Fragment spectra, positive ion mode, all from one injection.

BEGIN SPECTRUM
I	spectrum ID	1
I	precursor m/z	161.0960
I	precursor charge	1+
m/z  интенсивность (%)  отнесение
161.0947  100.0  precursor
158.8452  1.9
146.0717  3.5  C10H10O+•
145.1830  2.1
143.0844  5.1  C11H11+ (H2O lost)
136.9925  1.8
134.0705  2.1
133.1011  9.7  C10H13+ (CO lost)
133.0647  7.9  C9H9O+ (C2H4 lost)
121.0634  2.1
120.0558  8.3  C8H8O+•
119.0845  3.9  C9H11+ (C2H2O lost)
115.8584  1.9
115.0531  3.8  C9H7+ (C2H6O lost)
105.0698  7.1  C8H9+ (C3H4O lost)
93.0436  4.8
57.9541  1.6
END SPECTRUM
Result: Composition C11H13O+; not identified further. A better scan would help confirm this. Confidence 0.98. Elutes at 0.1 min.

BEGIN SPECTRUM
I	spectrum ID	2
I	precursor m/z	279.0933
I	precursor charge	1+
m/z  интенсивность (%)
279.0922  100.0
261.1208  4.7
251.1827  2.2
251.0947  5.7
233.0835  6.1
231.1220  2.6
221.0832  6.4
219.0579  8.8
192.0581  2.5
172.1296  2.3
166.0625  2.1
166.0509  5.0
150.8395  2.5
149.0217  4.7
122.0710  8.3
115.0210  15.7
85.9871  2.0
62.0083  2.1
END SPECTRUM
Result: Best ion formula, uncertain: C18H16OP+. A better scan would help confirm this. Elutes at 1.0 min.

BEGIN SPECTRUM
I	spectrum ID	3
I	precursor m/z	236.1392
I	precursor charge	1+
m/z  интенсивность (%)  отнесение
236.1388  100.0  precursor
218.1165  2.9
205.0968  18.5  C11H13N2O2+ (CH5N lost)
191.0812  85.0  C10H11N2O2+ (C2H7N lost)
176.1061  2.0
163.0861  2.2
160.0392  15.5
END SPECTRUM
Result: Ion C12H18N3O2+, likely [M+H]+ of C12H17N3O2; structure open. Confidence 0.76. Elutes at 1.5 min.

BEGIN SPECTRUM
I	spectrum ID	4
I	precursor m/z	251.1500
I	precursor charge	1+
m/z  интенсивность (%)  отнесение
251.1512  100.0  precursor
233.1295  2.1
233.0948  3.5
223.1552  85.4  C11H19N4O+ (CO lost)
219.1228  1.8
206.1291  3.2
193.0495  2.0
178.1326  1.9
167.0924  1.8
146.0594  1.8
140.0815  1.9
139.0977  2.1
124.0868  16.2  C6H10N3+
123.0788  12.3  C6H9N3+•
122.0710  28.0  C6H8N3+
102.0912  3.9  C5H12NO+
81.0445  5.6  C4H5N2+
END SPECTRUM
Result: Ion C12H19N4O2+, likely [M+H]+ of C12H18N4O2; structure open. Confidence 0.77. Elutes at 1.2 min.
Ranked candidates for C12H18N4O2 [M+H]+: 0.30 CC(=CCCO)N(C=O)Cc1cnc(C)nc1N | 0.06 CCC(=O)C(C)N(C=O)Cc1cnc(C)nc1N (in silico) | 0.64 not listed

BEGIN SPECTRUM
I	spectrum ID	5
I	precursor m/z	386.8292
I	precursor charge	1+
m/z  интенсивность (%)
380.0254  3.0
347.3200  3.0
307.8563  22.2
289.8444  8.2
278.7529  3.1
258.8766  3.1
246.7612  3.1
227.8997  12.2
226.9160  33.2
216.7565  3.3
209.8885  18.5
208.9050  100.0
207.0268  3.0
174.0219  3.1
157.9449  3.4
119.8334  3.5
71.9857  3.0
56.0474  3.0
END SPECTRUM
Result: Reads as inorganic or metal-containing ion. Confidence 0.80. Elutes at 1.0 min.

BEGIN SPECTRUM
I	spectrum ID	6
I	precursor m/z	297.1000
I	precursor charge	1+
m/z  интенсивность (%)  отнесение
297.1016  94.4  precursor
279.1342  9.2
279.0961  20.4
269.1060  17.5  C11H17N4O2S+ (CO lost)
261.1241  7.9
251.1023  10.7
237.1344  17.6  C11H17N4O2+ (COS lost)
199.0647  20.8  C7H11N4OS+ (C5H6O2 lost)
197.0854  28.0  C8H13N4S+
191.0927  93.4  C9H11N4O+
171.0700  11.2  C6H11N4S+
167.0927  8.2  C7H11N4O+
163.0976  71.0  C8H11N4+
154.0431  40.9  C6H8N3S+
152.0275  12.5  C6H6N3S+
150.0664  5.7  C7H8N3O+
138.0658  20.0  C6H8N3O+
122.0710  100.0  C6H8N3+
END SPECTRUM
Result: Best ion formula, uncertain: C12H17N4O3S+. Confidence 0.59. Elutes at 1.3 min.

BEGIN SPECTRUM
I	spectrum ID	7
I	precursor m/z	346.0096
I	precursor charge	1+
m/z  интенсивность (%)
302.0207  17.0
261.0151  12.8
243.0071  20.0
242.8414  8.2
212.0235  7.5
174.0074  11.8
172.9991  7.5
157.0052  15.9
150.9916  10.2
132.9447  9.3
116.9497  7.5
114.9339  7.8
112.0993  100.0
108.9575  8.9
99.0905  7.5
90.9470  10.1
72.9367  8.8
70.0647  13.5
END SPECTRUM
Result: Likely iron adduct ion: FeC10H14N2O8+. Confidence 0.63. Elutes at 1.0 min.

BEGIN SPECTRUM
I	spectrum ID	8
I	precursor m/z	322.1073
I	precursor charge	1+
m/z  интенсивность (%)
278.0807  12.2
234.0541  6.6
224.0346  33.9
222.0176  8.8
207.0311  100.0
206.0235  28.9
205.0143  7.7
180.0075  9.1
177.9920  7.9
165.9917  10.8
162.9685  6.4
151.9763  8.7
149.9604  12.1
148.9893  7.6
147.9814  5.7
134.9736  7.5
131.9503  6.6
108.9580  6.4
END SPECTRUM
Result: Likely iron adduct ion: FeC12H26O6+. Confidence 0.96. Elutes at 1.9 min.

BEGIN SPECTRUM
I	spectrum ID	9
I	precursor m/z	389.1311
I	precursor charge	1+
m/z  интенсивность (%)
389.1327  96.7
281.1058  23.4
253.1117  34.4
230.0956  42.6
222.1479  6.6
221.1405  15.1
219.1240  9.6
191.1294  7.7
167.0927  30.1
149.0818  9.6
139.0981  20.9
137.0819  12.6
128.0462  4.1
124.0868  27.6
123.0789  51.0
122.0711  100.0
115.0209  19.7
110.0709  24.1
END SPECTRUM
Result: Composition C17H22N2NaO7+; not identified further. Another ion of the same compound would help confirm this. Elutes at 1.2 min.

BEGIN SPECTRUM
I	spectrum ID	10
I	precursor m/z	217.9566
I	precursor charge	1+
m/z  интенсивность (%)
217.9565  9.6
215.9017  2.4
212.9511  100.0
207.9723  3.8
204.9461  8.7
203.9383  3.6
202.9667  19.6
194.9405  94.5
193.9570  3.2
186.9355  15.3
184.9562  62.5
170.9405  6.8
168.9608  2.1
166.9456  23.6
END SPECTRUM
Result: Reads as inorganic or metal-containing ion. Confidence 0.80. Elutes at 0.6 min.

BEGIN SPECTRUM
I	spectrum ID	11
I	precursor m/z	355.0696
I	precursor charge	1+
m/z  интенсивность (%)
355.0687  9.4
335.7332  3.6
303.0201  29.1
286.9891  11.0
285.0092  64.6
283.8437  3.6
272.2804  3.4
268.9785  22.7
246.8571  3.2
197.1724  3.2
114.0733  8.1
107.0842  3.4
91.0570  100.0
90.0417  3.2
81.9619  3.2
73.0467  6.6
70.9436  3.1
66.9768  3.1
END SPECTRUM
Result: Reads as siloxane background ion. Confidence 0.95. Elutes at 0.4 min.

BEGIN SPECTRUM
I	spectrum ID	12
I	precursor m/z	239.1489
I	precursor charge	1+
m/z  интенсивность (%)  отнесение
221.1278  3.3
208.0950  3.8
193.0978  2.0
193.0833  2.1
179.0680  2.1
177.1118  2.6
151.0956  2.7
133.0858  33.6  C6H13O3+ (*CCOCCOCCO)
107.0699  7.8  C4H11O3+ (*OCCOCCO)
89.0594  100.0  C4H9O2+ (*CCOCCO)
END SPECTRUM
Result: Likely pentaethylene glycol, OCCOCCOCCOCCOCCO (C10H22O6, [M+H]+). Confidence 0.83. Elutes at 1.9 min.
Ranked candidates for C10H22O6 [M+H]+: 0.83 pentaethylene glycol, OCCOCCOCCOCCOCCO | 0.17 not listed

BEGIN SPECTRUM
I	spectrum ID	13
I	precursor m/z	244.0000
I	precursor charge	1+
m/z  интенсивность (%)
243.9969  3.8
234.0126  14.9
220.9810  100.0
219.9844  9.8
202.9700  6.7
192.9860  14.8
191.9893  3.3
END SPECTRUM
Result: Reads as inorganic or metal-containing ion. Confidence 0.80. Elutes at 0.7 min.

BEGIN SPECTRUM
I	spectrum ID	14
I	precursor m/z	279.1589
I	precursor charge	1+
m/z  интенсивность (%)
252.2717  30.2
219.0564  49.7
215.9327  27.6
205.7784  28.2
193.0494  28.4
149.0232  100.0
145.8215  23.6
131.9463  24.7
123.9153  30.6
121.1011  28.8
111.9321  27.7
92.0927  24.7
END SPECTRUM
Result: Ion C16H23O4+, likely [M+H]+ of C16H22O4; structure open. Elutes at 0.6 min.

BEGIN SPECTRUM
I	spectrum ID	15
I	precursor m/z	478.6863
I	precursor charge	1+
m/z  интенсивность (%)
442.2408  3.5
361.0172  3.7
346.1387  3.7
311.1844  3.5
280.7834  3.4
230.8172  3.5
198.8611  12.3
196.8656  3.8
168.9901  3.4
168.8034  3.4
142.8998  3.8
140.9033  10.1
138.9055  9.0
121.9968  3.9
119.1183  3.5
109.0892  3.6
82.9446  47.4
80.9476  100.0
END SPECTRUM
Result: Reads as inorganic or metal-containing ion. Confidence 0.80. Elutes at 0.8 min.

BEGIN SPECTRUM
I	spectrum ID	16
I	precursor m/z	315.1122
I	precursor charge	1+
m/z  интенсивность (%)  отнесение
297.1021  2.8
269.1073  12.4
251.0958  100.0  C11H15N4OS+ (CH2O2 + H2O lost)
249.1324  2.3
234.0684  2.1
233.0858  5.1  C11H13N4S+ (CH6O4 lost)
221.1375  2.0
220.0775  9.7
210.0691  31.5  C9H12N3OS+
183.0870  2.4
167.0924  11.6  C7H11N4O+
140.0815  5.0  C6H10N3O+
139.0977  30.2  C6H11N4+
138.0668  5.3  C6H8N3O+
137.0809  2.9
131.0158  13.2  C5H7O2S+
123.0783  3.8
122.0710  66.7  C6H8N3+
END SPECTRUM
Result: Best ion formula, uncertain: C12H19N4O4S+. Confidence 0.64. Elutes at 1.1 min.
Ranked candidates for C12H18N4O4S [M+H]+: 0.12 CC(=C(CCO)S(=O)O)N(C=O)Cc1cnc(C)nc1N | 0.88 not listed

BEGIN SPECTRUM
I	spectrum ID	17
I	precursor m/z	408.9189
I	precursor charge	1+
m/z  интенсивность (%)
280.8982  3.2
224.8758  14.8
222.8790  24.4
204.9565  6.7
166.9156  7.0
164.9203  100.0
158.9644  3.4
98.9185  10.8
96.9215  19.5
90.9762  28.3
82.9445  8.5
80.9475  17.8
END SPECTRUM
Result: Reads as inorganic or metal-containing ion. Confidence 0.80. Elutes at 0.7 min.

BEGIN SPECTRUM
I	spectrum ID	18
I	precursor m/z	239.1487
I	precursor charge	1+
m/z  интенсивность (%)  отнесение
221.0930  5.6
179.1066  7.7
161.0958  4.9
146.9606  5.4
135.9694  9.2
133.0858  22.6  C6H13O3+ (*CCOCCOCCO)
122.0703  9.3
117.9583  5.1
92.9905  4.4
89.0594  100.0  C4H9O2+ (*CCOCCO)
END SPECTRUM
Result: Likely pentaethylene glycol, OCCOCCOCCOCCOCCO (C10H22O6, [M+H]+). Confidence 0.76. Elutes at 0.9 min.
Ranked candidates for C10H22O6 [M+H]+: 0.76 pentaethylene glycol, OCCOCCOCCOCCOCCO | 0.24 not listed

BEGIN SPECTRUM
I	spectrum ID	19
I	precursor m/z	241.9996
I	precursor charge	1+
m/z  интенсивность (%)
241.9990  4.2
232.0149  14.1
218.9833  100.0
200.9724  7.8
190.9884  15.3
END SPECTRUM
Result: Reads as inorganic or metal-containing ion. Confidence 0.80. Elutes at 0.7 min.

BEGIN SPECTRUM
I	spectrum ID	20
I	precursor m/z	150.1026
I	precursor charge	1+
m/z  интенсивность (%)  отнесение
150.1024  100.0  precursor
127.1173  0.7
122.8890  0.7
122.0316  6.2
121.0282  1.4
109.0758  25.8  C6H9N2+ (C2H3N lost)
91.0683  0.6
86.1057  0.6
68.0495  1.5  C4H6N+ (C4H6N2 lost)
62.0091  0.7
51.9128  0.5
END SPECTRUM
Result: Composition C8H12N3+; not identified further. A better scan would help confirm this. Confidence 0.95. Elutes at 0.2 min.

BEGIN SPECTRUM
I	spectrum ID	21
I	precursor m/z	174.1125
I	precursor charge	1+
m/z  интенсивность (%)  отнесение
174.1132  88.4  precursor
147.0434  4.7
146.0598  7.0
132.0655  100.0  C5H10NO3+ (C3H6 lost)
128.0331  3.9
117.0544  69.9  C5H9O3+ (C3H7N lost)
114.0909  10.0  C6H12NO+ (C2H4O2 lost)
112.9257  4.6
107.0229  4.3
101.9409  4.1
98.0962  4.6  C6H12N+ (C2H4O3 lost)
87.0940  4.2
87.0439  7.1  C4H7O2+ (C4H9NO lost)
85.0281  10.5  C4H5O2+ (C4H11NO lost)
72.0804  8.3  C4H10N+
72.0440  17.3  C3H6NO+
69.9916  4.0  C2NO2+
51.9822  4.0
END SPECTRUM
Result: Ion C8H16NO3+, likely [M+H]+ of C8H15NO3; structure open. Confidence 0.71. Elutes at 1.9 min.
Ranked candidates for C8H15NO3 [M+H]+: 0.16 methyl 2-propan-2-yl-1,2-oxazolidine-5-carboxylate, COC(=O)C1CCN(C(C)C)O1 | 0.84 not listed

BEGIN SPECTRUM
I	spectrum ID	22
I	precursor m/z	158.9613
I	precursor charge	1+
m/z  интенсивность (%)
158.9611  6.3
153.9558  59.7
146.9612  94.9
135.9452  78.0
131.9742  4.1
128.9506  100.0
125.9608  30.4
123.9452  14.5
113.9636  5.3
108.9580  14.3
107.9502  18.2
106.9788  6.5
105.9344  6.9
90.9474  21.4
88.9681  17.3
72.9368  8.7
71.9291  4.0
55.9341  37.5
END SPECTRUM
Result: Reads as inorganic or metal-containing ion. Confidence 0.80. Elutes at 0.6 min.

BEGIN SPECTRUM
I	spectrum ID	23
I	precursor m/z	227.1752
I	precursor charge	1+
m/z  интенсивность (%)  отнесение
227.1750  100.0  precursor
209.1651  41.7  C12H21N2O+ (H2O lost)
209.0950  8.0
199.0758  4.3
175.8222  5.8
171.1739  4.4  C11H23O+ (CN2O lost)
147.0488  5.0
132.1328  4.7
114.0904  4.4  C6H12NO+
100.1118  88.9  C6H14N+
99.9201  4.5
84.0315  4.5
END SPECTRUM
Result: Ion C12H23N2O2+, likely [M+H]+ of C12H22N2O2; structure open. Confidence 0.81. Elutes at 0.9 min.
Ranked candidates for C12H22N2O2 [M+H]+: 0.44 1,8-diazacyclotetradecane-2,7-dione, O=C1CCCCC(=O)NCCCCCCN1 | 0.56 not listed

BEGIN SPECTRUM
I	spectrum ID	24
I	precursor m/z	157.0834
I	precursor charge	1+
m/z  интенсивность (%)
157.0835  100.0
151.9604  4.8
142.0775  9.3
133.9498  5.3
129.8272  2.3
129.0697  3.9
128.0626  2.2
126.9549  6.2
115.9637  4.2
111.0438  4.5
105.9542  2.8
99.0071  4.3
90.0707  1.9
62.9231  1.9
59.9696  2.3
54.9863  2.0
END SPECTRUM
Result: Small ions: 111.0438 C6H7O2+, 99.0071 C4H3O3+. No formula scored well. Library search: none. Elutes at 1.5 min.

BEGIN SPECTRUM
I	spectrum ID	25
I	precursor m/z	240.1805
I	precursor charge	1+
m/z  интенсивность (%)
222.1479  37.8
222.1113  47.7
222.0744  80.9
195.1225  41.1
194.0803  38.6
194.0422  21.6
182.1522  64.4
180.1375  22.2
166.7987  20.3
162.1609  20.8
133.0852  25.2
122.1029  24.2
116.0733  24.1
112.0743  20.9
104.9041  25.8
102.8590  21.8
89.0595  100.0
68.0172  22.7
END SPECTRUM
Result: Best ion formula, uncertain: C10H26NO5+. A better scan would help confirm this. Elutes at 1.4 min.

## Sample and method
Source given for the study: environmental samples
Acquired on: Q Exactive
Preparation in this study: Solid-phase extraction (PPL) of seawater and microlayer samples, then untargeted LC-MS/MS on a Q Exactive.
This injection: material: sea surface microlayer; extract: solid-phase extraction (PPL); setting: seaspray mesocosm
Data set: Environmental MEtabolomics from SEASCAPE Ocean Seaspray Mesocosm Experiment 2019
